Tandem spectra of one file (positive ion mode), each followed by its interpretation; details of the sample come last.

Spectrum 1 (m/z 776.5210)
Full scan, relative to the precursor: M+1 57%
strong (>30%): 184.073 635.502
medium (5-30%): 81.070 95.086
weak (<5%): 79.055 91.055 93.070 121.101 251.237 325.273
Ion formula C44H75NO8P+; adduct and structure open. Observed at 8.2 min. CE 25.

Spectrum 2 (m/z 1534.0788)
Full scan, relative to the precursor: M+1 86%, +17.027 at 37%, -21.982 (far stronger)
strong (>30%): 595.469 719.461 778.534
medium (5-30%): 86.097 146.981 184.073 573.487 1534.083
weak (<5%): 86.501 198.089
Ion formula C84H156N2NaO16P2+; adduct and structure open. Another ion of the same compound would help confirm this. Much of the strong signal is not assigned to this ion. Observed at 8.2 min. CE 25.

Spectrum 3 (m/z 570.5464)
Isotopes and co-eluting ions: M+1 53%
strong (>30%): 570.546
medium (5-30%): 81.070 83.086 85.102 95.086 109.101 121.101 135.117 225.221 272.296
Small ions: 135.117 C10H15+, 121.101 C9H13+, 109.101 C8H13+, 95.086 C7H11+, 85.102 C6H13+, 83.086 C6H11+, 81.070 C6H9+. Observed at 8.2 min. CE 25.

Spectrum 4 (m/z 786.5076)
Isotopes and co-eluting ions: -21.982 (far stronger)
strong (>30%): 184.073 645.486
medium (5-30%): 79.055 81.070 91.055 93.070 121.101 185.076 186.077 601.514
Ion formula C45H73NO8P+; adduct and structure open. Observed at 8.2 min. CE 25.

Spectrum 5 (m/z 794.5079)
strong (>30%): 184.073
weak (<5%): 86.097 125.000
Likely the lipid PC 34:3 (C42H78NO8P, [M+K]+). Another ion of the same compound would help confirm this. (p = 0.88) The spectrum may be mixed. Observed at 8.2 min. CE 25.
Peak formulas, by exact mass: 86.097 = C5H12N+

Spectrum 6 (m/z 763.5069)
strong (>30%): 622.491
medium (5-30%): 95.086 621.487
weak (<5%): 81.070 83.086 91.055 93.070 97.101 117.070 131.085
Tentative composition C43H73NO8P+. The selected precursor is its M+1 isotope peak. (p = 0.56). Observed at 8.2 min. CE 25.

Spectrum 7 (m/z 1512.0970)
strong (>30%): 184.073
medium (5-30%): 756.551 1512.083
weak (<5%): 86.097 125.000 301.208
Likely the lipid PC 34:3 (C42H78NO8P, [2M+H]+). Another ion of the same compound would help confirm this. (p = 0.88). Observed at 8.3 min. CE 25.
Peak formulas, by exact mass: 184.073 = C5H15NO4P+

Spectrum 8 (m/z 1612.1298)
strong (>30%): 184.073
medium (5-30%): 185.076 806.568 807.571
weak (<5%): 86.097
Likely the lipid PC 38:6 (C46H80NO8P, [2M+H]+). Another ion of the same compound would help confirm this. (p = 0.88). Observed at 8.3 min. CE 25.
Peak formulas, by exact mass: 184.073 = C5H15NO4P+ | 86.097 = C5H12N+

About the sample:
Species: Mus musculus
Instrument: Thermo Q Exactive Plus Orbitrap
Run details: material: liver; genotype: wild type; method: positive mode, reversed phase C18; treatment: 24 h fasting, no NAC; chromatography: Reversed phase; ACQUITY UPLC CSH C18 (100 x 2.1mm,1.7um)
Title: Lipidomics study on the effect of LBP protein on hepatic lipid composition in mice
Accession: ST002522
